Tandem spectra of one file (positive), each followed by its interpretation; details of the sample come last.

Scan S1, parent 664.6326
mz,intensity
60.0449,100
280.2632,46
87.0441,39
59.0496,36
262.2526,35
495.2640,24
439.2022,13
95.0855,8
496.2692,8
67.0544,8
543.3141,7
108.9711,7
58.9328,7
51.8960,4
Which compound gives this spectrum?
Small ions: 95.0855 C7H11+, 87.0441 C4H7O2+, 67.0544 C5H7+, 60.0449 C2H6NO+, 59.0496 C3H7O+. Formula candidates: C41H82N3O3+ (66% of fragment height). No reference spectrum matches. RT = 6.0 min

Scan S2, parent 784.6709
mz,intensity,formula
264.2681,100,C18H34N+
265.2722,18,
184.0731,11,C9H12O4+•
252.2676,6,C17H34N+
264.2414,5,
282.2791,5,C18H36NO+
604.6010,4,C40H78NO2+ (C6H12O6 lost)
59.0494,4,C3H7O+
Annotation?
A weak lead: HexCer 40:1;O2, C46H89NO8, [M+H]+. A better scan would help confirm this. (p = 0.60). RT = 5.7 min

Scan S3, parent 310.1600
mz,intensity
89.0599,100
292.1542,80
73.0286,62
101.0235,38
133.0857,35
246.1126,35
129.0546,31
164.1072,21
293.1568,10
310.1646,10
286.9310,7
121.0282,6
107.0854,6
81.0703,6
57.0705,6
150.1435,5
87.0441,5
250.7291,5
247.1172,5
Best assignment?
Small ions: 107.0854 C8H11+, 101.0235 C4H5O3+, 89.0599 C4H9O2+, 87.0441 C4H7O2+, 81.0703 C6H9+, 73.0286 C3H5O2+, 57.0705 C4H9+. No formula scored well. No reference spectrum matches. RT = 1.5 min

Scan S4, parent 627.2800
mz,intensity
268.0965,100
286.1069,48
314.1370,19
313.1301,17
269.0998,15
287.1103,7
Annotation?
Tentative composition C29H48KO12+. Another ion of the same compound would help confirm this. RT = 3.6 min

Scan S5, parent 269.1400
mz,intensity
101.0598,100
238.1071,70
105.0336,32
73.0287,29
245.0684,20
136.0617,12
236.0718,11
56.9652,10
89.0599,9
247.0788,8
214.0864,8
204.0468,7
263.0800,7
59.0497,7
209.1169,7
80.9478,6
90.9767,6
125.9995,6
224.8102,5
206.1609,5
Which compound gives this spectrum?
Small ions: 89.0599 C4H9O2+, 73.0287 C3H5O2+, 59.0497 C3H7O+. No formula scored well. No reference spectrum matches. RT = 2.3 min

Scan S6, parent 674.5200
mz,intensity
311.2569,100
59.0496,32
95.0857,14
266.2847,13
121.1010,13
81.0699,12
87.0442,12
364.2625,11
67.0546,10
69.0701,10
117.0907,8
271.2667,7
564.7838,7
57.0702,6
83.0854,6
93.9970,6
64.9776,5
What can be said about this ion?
Formula candidates: C37H72NO9+ (84% of fragment height). If C37H72NO9+: fragment formulas: 364.2625 C25H34NO+, 311.2569 C19H35O3+, 266.2847 C18H36N+, 121.1010 C9H13+, 117.0907 C6H13O2+, 95.0857 C7H11+, 87.0442 C4H7O2+, 83.0854 C6H11+, 81.0699 C6H9+, 69.0701 C5H9+, 67.0546 C5H7+, 59.0496 C3H7O+, 57.0702 C4H9+. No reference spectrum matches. RT = 5.1 min

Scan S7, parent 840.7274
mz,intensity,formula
87.0441,100,C4H7O2+
59.0496,76,C3H7O+
284.2941,34,C18H38NO+
660.6614,31,C44H86NO2+ (C6H12O6 lost)
266.2839,30,C18H36N+
81.0702,15,C6H9+
83.0857,13,C6H11+
264.2676,13,C18H34N+
95.0856,12,C7H11+
661.6656,12,
60.0449,11,C2H6NO+
97.1012,9,C7H13+
88.0479,9,
67.0547,8,C5H7+
117.0913,8,C6H13O2+
302.3019,8,
638.7190,7,
815.9018,7,
111.1404,7,
57.0705,6,C4H9+
57.0341,5,C3H5O+
Annotation?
Probably HexCer 44:1;O2, C50H97NO8, as [M+H]+. (p = 0.80). RT = 6.0 min

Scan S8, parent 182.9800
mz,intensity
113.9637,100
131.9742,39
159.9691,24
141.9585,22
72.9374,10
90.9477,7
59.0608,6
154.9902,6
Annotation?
Likely inorganic or metal-containing ion. (p = 0.80). RT = 4.2 min

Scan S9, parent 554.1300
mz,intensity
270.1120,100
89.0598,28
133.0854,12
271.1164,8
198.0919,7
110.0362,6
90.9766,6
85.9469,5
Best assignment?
Small ions: 89.0598 C4H9O2+. Formula candidates: C27H24NO12+ (85% of fragment height). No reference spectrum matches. RT = 2.5 min

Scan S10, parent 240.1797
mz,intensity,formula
89.0598,100,C4H9O2+ (C6H17NO3 lost)
133.0859,40,
105.0336,34,
195.1228,32,C8H19O5+ (C2H7N lost)
163.0755,31,
73.0287,22,C3H5O2+ (C7H21NO3 lost)
59.0496,21,C3H7O+ (C7H19NO4 lost)
177.1119,7,C8H17O4+ (C2H9NO lost)
90.0631,6,
Which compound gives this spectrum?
Tentative composition C10H26NO5+. (p = 0.68). RT = 1.8 min.
Ranked candidates for C10H22O5 [M+NH4]+: 26% 3,6,9,12-Tetraoxatetradecan-1-ol, CCOCCOCCOCCOCCO; 5% Tetraglyme, COCCOCCOCCOCCOC; 69% other

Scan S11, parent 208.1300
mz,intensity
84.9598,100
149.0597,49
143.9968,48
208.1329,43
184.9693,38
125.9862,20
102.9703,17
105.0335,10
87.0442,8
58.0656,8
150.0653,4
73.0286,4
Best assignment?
Small ions: 87.0442 C4H7O2+, 58.0656 C3H8N+. No formula scored well. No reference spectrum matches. RT = 1.3 min

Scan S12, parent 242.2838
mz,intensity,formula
242.2842,100,C16H36N+ (precursor)
57.0705,34,C4H9+ (C12H27N lost)
71.0858,27,C5H11+ (C11H25N lost)
184.8893,20,
85.1011,17,C6H13+ (C10H23N lost)
178.9594,13,
107.9670,5,
100.1119,4,C6H14N+ (C10H22 lost)
90.9767,4,
160.9124,4,
226.0811,3,
201.0761,3,
89.0601,2,
171.1135,2,
223.9782,2,
217.9875,2,
67.0547,2,
106.0176,2,
53.9922,2,
What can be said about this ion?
Composition C16H36N+; not identified further. A better scan would help confirm this. (p = 0.97). RT = 5.5 min

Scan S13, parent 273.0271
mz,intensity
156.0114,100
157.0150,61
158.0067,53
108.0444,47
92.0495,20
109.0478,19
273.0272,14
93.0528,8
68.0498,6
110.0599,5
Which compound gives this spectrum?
Small ions: 92.0495 C6H6N+, 68.0498 C4H6N+. No formula scored well. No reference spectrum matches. RT = 2.0 min

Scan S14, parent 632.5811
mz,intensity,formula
283.2629,100,C18H35O2+
59.0497,29,C3H7O+
284.2654,19,
250.2526,9,C17H32N+
117.0909,6,C6H13O2+
57.0340,6,C3H5O+
Identity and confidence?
Tentative composition C37H78NO6+. (p = 0.51). RT = 5.8 min.
Ranked candidates for C37H74O6 [M+NH4]+: 27% CCCCCCCCCCCCCCCC(=O)OCCOCCOCCOCCOCCCCCCCCCCCCC; 73% other

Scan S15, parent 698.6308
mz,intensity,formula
60.0449,100,C2H6NO+
262.2523,55,C18H32N+
280.2618,52,C18H34NO+
81.0701,36,C6H9+
59.0497,35,C3H7O+
95.0854,28,C7H11+
680.6164,23,C42H82NO5+ (H2O lost)
109.1010,22,C8H13+
97.1012,20,C7H13+
83.0857,19,C6H11+
67.0545,12,C5H7+
69.0703,11,C5H9+
298.2747,11,C18H36NO2+
93.0700,10,C7H9+
91.0543,10,C7H7+
107.0858,9,C8H11+
147.1164,9,C11H15+
263.2355,9,C18H31O+
71.0859,9,C5H11+
662.6021,8,
119.0859,8,C9H11+
123.1165,7,C9H15+
57.0703,7,C4H9+
282.2790,7,C18H36NO+
681.6187,7,
453.8047,7,
135.1167,6,C10H15+
87.0441,6,C4H7O2+
121.1006,6,C9H13+
250.2517,6,C17H32N+
133.1008,6,C10H13+
281.2659,6,
90.9767,6,
56.0499,6,C3H6N+
245.2257,6,C18H29+
211.8924,6,
Which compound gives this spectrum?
Tentative composition C42H84NO6+. (p = 0.61). RT = 5.4 min

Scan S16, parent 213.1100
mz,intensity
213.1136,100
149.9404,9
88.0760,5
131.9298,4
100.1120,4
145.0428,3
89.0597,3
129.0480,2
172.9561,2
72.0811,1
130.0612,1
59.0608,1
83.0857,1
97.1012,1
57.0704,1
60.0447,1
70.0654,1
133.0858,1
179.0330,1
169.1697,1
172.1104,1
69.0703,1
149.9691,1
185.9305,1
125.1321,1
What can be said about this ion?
Small ions: 125.1321 C9H17+, 97.1012 C7H13+, 89.0597 C4H9O2+, 88.0760 C4H10NO+, 83.0857 C6H11+, 72.0811 C4H10N+, 70.0654 C4H8N+, 69.0703 C5H9+, 60.0447 C2H6NO+, 59.0608 C2H7N2+, 57.0704 C4H9+. No formula scored well. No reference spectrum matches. RT = 5.3 min

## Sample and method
Organism: Homo sapiens
Acquired on: Q Exactive
Method: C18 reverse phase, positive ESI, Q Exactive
Extract: ethanol-water (9:1)
Run type: standard
Accession: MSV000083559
